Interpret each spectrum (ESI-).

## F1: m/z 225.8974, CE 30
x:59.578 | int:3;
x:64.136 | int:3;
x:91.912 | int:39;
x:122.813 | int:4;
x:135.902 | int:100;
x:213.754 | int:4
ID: Likely inorganic or metal-containing ion. A better scan would help confirm this. Estimated probability 0.78. RT = 0.4 min

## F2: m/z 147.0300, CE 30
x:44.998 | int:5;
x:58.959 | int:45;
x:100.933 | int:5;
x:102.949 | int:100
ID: The ion is C5H7O5-. Some main peaks are unassigned, so the spectrum may be mixed. The spectrum may be mixed. RT = 0.4 min

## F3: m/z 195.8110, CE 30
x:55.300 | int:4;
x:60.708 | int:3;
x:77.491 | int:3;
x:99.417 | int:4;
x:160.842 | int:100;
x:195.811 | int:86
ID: Likely inorganic or metal-containing ion. A better scan would help confirm this. Estimated probability 0.78. RT = 0.4 min

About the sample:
Species: Lacticaseibacillus casei
Instrument: Thermo Orbitrap Exploris 120
Sample metadata: treatment: hydrogen peroxide oxidative stress; material: bacterial cells; method: negative ion mode, reversed phase; genotype: wild type; dose: 1.5 mM; time: 2 hours; medium: MRS
Title: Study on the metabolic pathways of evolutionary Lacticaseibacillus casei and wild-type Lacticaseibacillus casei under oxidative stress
